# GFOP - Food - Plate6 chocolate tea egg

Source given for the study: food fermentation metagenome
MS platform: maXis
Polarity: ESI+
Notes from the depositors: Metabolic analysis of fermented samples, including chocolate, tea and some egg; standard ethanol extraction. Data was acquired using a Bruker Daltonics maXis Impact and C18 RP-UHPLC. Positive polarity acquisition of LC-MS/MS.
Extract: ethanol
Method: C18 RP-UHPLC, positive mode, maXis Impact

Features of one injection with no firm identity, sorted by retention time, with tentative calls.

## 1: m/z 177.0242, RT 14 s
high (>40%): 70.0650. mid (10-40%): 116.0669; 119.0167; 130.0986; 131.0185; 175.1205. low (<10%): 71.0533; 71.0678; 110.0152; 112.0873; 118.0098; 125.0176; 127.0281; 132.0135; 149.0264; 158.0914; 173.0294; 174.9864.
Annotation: Precursor loses CH2O2 to 131.0185. Formula: undetermined. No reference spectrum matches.

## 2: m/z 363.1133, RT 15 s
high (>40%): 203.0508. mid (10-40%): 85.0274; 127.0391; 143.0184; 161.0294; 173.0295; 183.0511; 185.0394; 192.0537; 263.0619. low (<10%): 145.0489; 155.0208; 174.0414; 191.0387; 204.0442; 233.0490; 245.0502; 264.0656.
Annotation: By mass alone: 127.0391 C6H7O3+, 85.0274 C4H5O2+. Formula: undetermined. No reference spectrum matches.

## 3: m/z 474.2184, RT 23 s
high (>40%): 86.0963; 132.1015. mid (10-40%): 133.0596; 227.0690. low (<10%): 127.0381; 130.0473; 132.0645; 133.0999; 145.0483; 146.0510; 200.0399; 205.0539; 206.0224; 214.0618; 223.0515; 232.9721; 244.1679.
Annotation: By mass alone: 133.0999 C10H13+, 132.1015 C6H14NO2+, 86.0963 C5H12N+. Possible markers: 86.0963 (leucine or isoleucine immonium). Formula: undetermined. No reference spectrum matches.

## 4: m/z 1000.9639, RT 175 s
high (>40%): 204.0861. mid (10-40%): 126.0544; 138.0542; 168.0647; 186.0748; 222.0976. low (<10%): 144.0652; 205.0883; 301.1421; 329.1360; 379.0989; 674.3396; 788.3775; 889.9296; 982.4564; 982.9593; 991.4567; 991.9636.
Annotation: By mass alone: 168.0647 C8H10NO3+, 144.0652 C6H10NO3+, 126.0544 C6H8NO2+. Formula: undetermined. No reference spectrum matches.

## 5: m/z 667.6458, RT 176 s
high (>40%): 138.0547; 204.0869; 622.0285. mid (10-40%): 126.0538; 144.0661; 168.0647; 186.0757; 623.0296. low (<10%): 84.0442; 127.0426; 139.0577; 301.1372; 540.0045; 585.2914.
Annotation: By mass alone: 138.0547 C7H8NO2+, 84.0442 C4H6NO+. Formula: undetermined. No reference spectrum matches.

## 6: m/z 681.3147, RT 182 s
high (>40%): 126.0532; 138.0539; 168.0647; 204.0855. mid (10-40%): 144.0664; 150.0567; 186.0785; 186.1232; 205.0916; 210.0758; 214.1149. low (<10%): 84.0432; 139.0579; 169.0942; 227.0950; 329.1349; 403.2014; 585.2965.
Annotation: By mass alone: 168.0647 C8H10NO3+, 84.0432 C4H6NO+. Formula: undetermined. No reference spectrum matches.

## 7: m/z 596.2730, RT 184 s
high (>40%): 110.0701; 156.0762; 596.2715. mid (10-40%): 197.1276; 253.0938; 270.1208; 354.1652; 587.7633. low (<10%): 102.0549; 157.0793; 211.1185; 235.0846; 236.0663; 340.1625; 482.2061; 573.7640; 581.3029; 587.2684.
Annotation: By mass alone: 110.0701 C5H8N3+, 102.0549 C4H8NO2+. Possible markers: 110.0701 (histidine immonium). Formula: undetermined. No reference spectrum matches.

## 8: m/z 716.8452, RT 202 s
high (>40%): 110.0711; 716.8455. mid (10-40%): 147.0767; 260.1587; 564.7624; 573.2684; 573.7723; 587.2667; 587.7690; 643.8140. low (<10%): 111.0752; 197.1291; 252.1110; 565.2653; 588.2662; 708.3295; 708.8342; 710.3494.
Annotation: Formula: undetermined. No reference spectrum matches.

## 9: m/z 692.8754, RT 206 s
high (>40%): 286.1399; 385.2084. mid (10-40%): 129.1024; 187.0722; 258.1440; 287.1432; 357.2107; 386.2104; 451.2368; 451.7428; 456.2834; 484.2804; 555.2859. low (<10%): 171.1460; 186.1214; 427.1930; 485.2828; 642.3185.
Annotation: By mass alone: 129.1024 C6H13N2O+. Formula: undetermined. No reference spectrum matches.

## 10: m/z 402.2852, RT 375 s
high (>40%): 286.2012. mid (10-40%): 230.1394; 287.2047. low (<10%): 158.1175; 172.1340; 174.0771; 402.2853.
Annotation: [M+H]+ of C21H39NO6; best candidate, uncertain: butyl 3-[bis(3-butoxy-3-oxopropyl)amino]propanoate, CCCCOC(=O)CCN(CCC(=O)OCCCC)CCC(=O)OCCCC.
Peak formulas, by exact mass: m/z 402.2853 C21H40NO6+ precursor | m/z 286.2012 C15H28NO4+ | m/z 158.1175 C8H16NO2+
Candidates for C21H39NO6 [M+H]+, with the chance of each: butyl 3-[bis(3-butoxy-3-oxopropyl)amino]propanoate, CCCCOC(=O)CCN(CCC(=O)OCCCC)CCC(=O)OCCCC 0.54 | CC(C)COC(=O)CCN(CCC(=O)OCC(C)C)CCC(=O)OCC(C)C 0.09 | not listed 0.37

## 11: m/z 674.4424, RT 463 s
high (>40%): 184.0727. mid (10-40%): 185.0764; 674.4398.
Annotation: Tentative composition C35H65NO9P+.
Peak formulas, by exact mass: m/z 674.4398 C35H65NO9P+ precursor | m/z 184.0727 C5H15NO4P+

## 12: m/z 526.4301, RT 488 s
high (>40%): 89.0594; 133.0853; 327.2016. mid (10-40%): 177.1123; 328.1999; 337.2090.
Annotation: Tentative composition C27H60NO8+. This spectrum alone may not be enough to confirm it.
Candidates for C27H56O8 [M+NH4]+, with the chance of each: CCCCCCCCCCCCCOCCOCCOCCOCCOCCOCCOCCO 0.10 | CC(C)CCCCCCCCCCOCCOCCOCCOCCOCCOCCOCCO 0.07 | not listed 0.83

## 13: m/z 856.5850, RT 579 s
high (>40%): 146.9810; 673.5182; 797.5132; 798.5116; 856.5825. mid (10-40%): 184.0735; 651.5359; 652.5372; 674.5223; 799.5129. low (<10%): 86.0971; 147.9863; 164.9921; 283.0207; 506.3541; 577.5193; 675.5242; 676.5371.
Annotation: Tentatively the lipid PC 40:6 (C48H84NO8P, [M+Na]+).
Peak formulas, by exact mass: m/z 856.5825 C48H84NNaO8P+ precursor | m/z 798.5116 C45H76NaO8P+• | m/z 673.5182 C45H69O4+ | m/z 506.3541 C24H54NNaO6P+ | m/z 164.9921 C2H7NaO5P+ | m/z 146.9810 C2H5NaO4P+

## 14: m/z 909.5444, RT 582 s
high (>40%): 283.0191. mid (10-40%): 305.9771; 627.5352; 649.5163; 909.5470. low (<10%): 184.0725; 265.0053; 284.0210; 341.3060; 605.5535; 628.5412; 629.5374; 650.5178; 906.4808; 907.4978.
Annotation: Tentatively the lipid PI 38:4 (C47H83O13P, [M+Na]+).

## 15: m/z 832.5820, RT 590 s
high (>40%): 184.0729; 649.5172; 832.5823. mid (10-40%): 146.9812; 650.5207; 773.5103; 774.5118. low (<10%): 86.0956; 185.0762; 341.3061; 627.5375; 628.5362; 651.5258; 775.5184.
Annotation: Tentative composition C46H84NNaO8P+.
Peak formulas, by exact mass: m/z 832.5823 C46H84NNaO8P+ precursor | m/z 775.5184 C43H77NaO8P+ (C3H7N lost) | m/z 649.5172 C43H69O4+ | m/z 146.9812 C2H5NaO4P+

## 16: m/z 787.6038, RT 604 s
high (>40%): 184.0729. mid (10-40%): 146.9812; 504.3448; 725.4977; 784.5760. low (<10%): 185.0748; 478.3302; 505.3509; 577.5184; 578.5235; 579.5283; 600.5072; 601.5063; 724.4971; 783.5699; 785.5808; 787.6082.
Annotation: Ion formula C44H85NO8P+; adduct and structure open. What was isolated is the M+1 isotope of that ion.
